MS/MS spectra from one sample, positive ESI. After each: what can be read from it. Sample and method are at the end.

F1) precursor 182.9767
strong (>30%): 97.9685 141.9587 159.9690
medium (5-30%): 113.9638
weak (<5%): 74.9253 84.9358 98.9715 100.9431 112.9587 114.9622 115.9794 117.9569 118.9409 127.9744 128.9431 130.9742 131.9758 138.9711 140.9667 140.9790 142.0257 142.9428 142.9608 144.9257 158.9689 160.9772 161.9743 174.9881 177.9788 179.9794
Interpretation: Likely inorganic or metal-containing ion. (p = 0.80). RT 351 s.

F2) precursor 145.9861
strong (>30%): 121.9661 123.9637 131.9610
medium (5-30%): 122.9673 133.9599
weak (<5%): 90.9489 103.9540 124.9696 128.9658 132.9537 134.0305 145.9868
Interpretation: Likely inorganic or metal-containing ion. (p = 0.80). RT 357 s.

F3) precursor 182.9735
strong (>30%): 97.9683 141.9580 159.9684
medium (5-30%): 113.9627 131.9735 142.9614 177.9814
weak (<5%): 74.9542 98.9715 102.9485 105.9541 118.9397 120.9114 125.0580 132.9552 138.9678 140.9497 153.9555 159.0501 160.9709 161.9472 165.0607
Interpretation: Likely inorganic or metal-containing ion. (p = 0.80). RT 350 s.

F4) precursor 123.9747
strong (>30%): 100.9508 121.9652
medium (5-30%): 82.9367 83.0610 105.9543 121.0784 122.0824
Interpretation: Likely inorganic or metal-containing ion. (p = 0.80). RT 626 s.

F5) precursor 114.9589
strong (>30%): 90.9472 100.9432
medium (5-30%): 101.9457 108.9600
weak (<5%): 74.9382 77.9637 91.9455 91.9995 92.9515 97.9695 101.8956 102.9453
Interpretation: Likely inorganic or metal-containing ion. (p = 0.80). RT 366 s.

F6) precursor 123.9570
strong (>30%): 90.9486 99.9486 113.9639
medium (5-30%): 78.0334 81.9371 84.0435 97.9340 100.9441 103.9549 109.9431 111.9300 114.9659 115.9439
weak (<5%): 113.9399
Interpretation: Likely inorganic or metal-containing ion. (p = 0.80). RT 415 s.

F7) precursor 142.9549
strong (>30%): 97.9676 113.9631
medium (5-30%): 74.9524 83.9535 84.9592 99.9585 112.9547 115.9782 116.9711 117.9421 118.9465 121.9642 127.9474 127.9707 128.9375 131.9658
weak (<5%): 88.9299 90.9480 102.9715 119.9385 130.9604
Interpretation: Likely inorganic or metal-containing ion. (p = 0.80). RT 326 s.

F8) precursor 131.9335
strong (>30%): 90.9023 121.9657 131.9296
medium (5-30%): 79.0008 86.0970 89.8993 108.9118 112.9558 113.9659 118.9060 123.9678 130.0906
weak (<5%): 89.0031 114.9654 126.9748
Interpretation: Likely inorganic or metal-containing ion. (p = 0.80). RT 362 s.

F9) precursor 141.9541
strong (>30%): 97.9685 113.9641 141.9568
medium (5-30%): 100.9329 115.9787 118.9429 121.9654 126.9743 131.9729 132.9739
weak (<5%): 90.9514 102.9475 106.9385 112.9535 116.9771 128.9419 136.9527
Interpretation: Likely inorganic or metal-containing ion. (p = 0.80). RT 368 s.

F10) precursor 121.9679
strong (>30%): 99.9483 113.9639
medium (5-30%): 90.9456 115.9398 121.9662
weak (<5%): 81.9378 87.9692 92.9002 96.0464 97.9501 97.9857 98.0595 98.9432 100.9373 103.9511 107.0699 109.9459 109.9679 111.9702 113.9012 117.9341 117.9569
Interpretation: Likely inorganic or metal-containing ion. (p = 0.80). RT 370 s.

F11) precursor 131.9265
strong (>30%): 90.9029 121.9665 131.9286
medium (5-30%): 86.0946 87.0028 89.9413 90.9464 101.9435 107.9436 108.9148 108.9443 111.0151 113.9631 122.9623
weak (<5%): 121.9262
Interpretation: Likely inorganic or metal-containing ion. (p = 0.80). RT 363 s.

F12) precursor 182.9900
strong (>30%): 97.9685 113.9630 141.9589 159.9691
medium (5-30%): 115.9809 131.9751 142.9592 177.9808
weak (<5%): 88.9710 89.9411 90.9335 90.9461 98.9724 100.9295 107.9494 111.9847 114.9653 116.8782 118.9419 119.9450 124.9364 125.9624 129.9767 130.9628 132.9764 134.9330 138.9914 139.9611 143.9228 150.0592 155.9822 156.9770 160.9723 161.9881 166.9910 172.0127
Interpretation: Likely inorganic or metal-containing ion. (p = 0.80). RT 338 s.

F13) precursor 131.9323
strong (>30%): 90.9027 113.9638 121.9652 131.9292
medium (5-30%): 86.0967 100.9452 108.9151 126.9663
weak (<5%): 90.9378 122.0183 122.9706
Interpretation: Likely inorganic or metal-containing ion. (p = 0.80). RT 330 s.

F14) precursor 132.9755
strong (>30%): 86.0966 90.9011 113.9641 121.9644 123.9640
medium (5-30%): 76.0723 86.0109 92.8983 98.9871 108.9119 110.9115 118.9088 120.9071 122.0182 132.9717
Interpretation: Precursor loses H2S to 98.9871. RT 367 s.

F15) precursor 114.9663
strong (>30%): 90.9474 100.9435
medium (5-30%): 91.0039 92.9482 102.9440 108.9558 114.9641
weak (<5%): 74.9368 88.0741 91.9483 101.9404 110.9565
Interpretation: Likely inorganic or metal-containing ion. (p = 0.80). RT 323 s.

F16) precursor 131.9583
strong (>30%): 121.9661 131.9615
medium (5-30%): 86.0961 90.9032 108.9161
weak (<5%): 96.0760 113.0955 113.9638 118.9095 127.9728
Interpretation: Likely inorganic or metal-containing ion. (p = 0.80). RT 451 s.

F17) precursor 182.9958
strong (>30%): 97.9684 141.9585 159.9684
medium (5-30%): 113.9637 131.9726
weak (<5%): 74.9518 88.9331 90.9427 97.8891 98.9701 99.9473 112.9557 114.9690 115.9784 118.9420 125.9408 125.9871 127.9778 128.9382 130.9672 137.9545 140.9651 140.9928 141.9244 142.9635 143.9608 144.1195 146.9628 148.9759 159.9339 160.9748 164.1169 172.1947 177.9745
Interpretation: Likely inorganic or metal-containing ion. (p = 0.80). RT 352 s.

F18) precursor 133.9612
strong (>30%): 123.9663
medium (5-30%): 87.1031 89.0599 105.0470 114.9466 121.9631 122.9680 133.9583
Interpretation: Likely inorganic or metal-containing ion. (p = 0.80). RT 465 s.

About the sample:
Acquired on: maXis
Study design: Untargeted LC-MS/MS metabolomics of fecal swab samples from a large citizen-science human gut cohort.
Run type: blank
Data set: AmericanGut3K dataset
